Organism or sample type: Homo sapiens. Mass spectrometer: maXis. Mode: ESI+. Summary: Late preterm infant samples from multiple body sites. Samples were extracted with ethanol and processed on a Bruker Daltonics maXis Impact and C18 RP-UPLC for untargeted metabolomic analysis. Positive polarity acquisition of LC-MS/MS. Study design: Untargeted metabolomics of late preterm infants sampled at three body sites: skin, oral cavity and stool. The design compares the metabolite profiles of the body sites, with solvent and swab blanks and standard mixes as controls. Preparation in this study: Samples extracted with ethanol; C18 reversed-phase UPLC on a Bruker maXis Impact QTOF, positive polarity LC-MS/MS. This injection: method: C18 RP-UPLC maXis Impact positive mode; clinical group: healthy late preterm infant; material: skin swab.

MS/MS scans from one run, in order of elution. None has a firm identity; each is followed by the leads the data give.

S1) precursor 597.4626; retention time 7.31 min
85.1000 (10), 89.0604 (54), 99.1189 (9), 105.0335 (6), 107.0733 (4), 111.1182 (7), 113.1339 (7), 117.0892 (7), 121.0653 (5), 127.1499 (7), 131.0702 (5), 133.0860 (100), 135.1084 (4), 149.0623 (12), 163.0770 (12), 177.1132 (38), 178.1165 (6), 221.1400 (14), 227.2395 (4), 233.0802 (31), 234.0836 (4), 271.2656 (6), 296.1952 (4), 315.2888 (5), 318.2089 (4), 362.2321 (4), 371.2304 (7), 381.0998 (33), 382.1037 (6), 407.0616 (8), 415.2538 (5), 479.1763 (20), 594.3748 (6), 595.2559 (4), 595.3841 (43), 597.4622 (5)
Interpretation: C31H65O10+; most likely C31H64O10 as [M+H]+. No structure assigned. Class: Organooxygen compounds. This scan alone may not settle the call. Estimated probability 0.88.
Possible structures for C31H64O10 [M+H]+ (probability): CCCCCCCCCCCCCOCCOCCOCCOCCOCCOCCOCCOCCOCCO: 0.21; CC(C)CCCCCCCCCCOCCOCCOCCOCCOCCOCCOCCOCCOCCO: 0.03; CCCCCCCCCCC(C)COCCOCCOCCOCCOCCOCCOCCOCCOCCO: 0.03; none of these: 0.73
Peaks: m/z 597.4622 C31H65O10+ precursor; m/z 415.2538 C18H39O10+; m/z 371.2304 C16H35O9+; m/z 315.2888 C19H39O3+; m/z 271.2656 C17H35O2+; m/z 227.2395 C15H31O+; m/z 221.1400 C10H21O5+; m/z 177.1132 C8H17O4+; m/z 163.0770 C10H11O2+; m/z 133.0860 C6H13O3+; m/z 131.0702 C6H11O3+; m/z 127.1499 C9H19+; m/z 121.0653 C8H9O+; m/z 113.1339 C8H17+; m/z 111.1182 C8H15+; m/z 105.0335 C7H5O+; m/z 99.1189 C7H15+; m/z 89.0604 C4H9O2+; m/z 85.1000 C6H13+

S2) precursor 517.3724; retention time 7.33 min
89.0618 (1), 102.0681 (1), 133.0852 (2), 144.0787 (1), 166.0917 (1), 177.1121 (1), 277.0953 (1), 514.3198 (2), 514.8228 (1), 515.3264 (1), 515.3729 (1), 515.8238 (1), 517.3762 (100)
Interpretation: Tentative composition C26H54NaO8+. This scan alone may not settle the call.

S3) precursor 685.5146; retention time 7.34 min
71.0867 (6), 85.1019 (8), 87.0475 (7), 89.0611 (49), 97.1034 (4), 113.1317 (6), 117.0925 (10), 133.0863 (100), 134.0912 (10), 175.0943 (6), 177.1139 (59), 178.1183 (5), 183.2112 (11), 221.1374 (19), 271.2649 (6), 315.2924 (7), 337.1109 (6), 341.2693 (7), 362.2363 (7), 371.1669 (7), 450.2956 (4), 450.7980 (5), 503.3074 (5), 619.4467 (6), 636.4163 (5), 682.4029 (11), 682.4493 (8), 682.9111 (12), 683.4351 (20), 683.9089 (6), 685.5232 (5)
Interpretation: C35H73O12+; most likely C35H72O12 as [M+H]+. No structure assigned. Estimated probability 0.87.
Possible structures for C35H72O12 [M+H]+ (probability): CCCCCCCCCCCCCOCCOCCOCCOCCOCCOCCOCCOCCOCCOCCOCCO: 0.42; CC(C)CCCCCCCCCCOCCOCCOCCOCCOCCOCCOCCOCCOCCOCCOCCO: 0.05; none of these: 0.53
Peaks: m/z 619.4467 C33H63O10+ loss of C2H10O2; m/z 503.3074 C22H47O12+; m/z 341.2693 C20H37O4+; m/z 315.2924 C19H39O3+; m/z 271.2649 C17H35O2+; m/z 221.1374 C10H21O5+; m/z 183.2112 C13H27+; m/z 177.1139 C8H17O4+; m/z 133.0863 C6H13O3+; m/z 117.0925 C6H13O2+; m/z 113.1317 C8H17+; m/z 89.0611 C4H9O2+; m/z 85.1019 C6H13+; m/z 71.0867 C5H11+

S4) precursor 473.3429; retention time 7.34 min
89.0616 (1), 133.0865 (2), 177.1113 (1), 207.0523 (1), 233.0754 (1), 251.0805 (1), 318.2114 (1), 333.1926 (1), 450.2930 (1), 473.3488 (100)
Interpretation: Tentative composition C24H50NaO7+. This scan alone may not settle the call.

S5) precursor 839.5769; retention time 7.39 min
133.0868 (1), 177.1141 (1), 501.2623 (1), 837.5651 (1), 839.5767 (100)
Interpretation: Tentative composition C41H84NaO15+. This scan alone may not settle the call.

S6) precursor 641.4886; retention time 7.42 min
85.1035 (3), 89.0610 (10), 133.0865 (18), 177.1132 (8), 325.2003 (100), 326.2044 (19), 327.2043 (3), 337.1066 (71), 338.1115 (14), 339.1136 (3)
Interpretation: Composition C33H69O11+; not identified further. Class: Organooxygen compounds. This scan alone may not settle the call. Estimated probability 0.91.
Peaks: m/z 325.2003 C18H29O5+; m/z 177.1132 C8H17O4+; m/z 133.0865 C6H13O3+; m/z 89.0610 C4H9O2+

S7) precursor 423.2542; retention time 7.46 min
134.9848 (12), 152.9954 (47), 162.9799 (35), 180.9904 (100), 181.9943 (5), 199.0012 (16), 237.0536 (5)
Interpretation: [M+H]+ of C20H39O7P; best candidate, uncertain: dibutyl 2-dibutoxyphosphorylbutanedioate, CCCCOC(=O)CC(C(=O)OCCCC)P(=O)(OCCCC)OCCCC. This scan alone may not settle the call. Estimated probability 0.57.
Possible structures for C20H39O7P [M+H]+ (probability): dibutyl 2-dibutoxyphosphorylbutanedioate, CCCCOC(=O)CC(C(=O)OCCCC)P(=O)(OCCCC)OCCCC: 0.57; none of these: 0.43
Peaks: m/z 237.0536 C8H14O6P+; m/z 180.9904 C4H6O6P+; m/z 162.9799 C4H4O5P+; m/z 152.9954 C3H6O5P+; m/z 134.9848 C3H4O4P+

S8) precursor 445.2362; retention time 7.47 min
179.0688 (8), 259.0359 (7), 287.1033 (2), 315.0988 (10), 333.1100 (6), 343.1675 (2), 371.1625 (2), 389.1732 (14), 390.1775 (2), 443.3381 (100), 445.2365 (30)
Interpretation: Tentative composition C20H39NaO7P+. This scan alone may not settle the call. Much of the strong signal is not assigned to this ion.

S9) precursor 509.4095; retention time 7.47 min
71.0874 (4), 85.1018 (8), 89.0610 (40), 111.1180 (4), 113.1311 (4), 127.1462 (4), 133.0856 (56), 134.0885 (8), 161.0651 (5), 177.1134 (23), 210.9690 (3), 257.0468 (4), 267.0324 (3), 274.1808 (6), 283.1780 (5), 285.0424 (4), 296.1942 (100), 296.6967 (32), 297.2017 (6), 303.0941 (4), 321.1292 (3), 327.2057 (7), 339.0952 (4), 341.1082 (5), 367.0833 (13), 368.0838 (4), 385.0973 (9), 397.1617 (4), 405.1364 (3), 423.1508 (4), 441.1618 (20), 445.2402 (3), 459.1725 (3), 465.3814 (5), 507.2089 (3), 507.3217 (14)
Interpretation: Tentative composition C27H57O8+. This scan alone may not settle the call. Much of the strong signal is not assigned to this ion.

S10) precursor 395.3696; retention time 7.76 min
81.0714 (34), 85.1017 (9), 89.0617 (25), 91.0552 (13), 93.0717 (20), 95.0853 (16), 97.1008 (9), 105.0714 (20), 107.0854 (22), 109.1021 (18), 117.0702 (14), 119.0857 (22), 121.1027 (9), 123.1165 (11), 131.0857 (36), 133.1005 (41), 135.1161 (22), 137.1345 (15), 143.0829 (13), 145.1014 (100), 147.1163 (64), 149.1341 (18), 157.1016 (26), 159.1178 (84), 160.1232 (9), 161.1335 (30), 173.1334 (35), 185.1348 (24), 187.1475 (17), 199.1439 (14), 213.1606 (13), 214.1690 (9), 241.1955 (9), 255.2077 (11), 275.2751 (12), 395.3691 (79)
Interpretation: C29H47+; most likely C29H50O2 as [M+H-2H2O]+. No structure assigned. Estimated probability 0.89.
Peaks: m/z 395.3691 C29H47+ precursor; m/z 275.2751 C20H35+; m/z 241.1955 C18H25+; m/z 187.1475 C14H19+; m/z 185.1348 C14H17+; m/z 173.1334 C13H17+; m/z 161.1335 C12H17+; m/z 159.1178 C12H15+; m/z 157.1016 C12H13+; m/z 149.1341 C11H17+; m/z 147.1163 C11H15+; m/z 145.1014 C11H13+; m/z 137.1345 C10H17+; m/z 135.1161 C10H15+; m/z 133.1005 C10H13+; m/z 131.0857 C10H11+; m/z 123.1165 C9H15+; m/z 121.1027 C9H13+; m/z 119.0857 C9H11+; m/z 117.0702 C9H9+; m/z 109.1021 C8H13+; m/z 107.0854 C8H11+; m/z 105.0714 C8H9+; m/z 97.1008 C7H13+; m/z 95.0853 C7H11+; m/z 93.0717 C7H9+; m/z 91.0552 C7H7+; m/z 85.1017 C6H13+; m/z 81.0714 C6H9+

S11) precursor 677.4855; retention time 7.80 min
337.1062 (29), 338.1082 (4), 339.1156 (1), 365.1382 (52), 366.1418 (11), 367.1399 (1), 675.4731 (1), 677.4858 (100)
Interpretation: Tentative composition C34H70NaO11+. This ion alone may not settle the call.

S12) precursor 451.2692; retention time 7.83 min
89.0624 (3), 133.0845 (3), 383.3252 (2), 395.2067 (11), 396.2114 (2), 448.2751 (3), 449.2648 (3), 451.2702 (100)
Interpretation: Tentative composition C23H40NaO7+. This ion alone may not settle the call.

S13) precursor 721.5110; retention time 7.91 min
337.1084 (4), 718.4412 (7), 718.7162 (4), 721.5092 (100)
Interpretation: Tentative composition C36H74NaO12+. This ion alone may not settle the call.

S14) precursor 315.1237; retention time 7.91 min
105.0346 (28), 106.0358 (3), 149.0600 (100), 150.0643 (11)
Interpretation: Likely Diethylene glycol dibenzoate, O=C(OCCOCCOC(=O)c1ccccc1)c1ccccc1 or a close isomer (C18H18O5, [M+H]+). Estimated probability 0.89.
Possible structures for C18H18O5 [M+H]+ (probability): Diethylene glycol dibenzoate, O=C(OCCOCCOC(=O)c1ccccc1)c1ccccc1: 0.42; none of these: 0.58
Peaks: m/z 149.0600 C9H9O2+; m/z 105.0346 C7H5O+

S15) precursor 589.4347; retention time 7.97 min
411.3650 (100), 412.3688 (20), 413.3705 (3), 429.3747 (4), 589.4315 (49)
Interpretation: Tentative composition C30H62NaO9+. This ion alone may not settle the call. Estimated probability 0.69.

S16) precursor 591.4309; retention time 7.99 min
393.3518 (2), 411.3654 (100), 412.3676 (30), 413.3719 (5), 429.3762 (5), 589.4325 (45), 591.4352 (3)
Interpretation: Tentative composition C35H59O7+. This scan alone may not settle the call. Estimated probability 0.70.
Possible structures for C35H58O7 [M+H]+ (probability): CCC(CCC(C)C1CCC2C3C(=O)C=C4CC(OC5OC(CO)C(O)C(O)C5O)CCC4(C)C3CCC12C)C(C)C: 0.18; none of these: 0.82
Peaks: m/z 429.3762 C29H49O2+; m/z 411.3654 C29H47O+
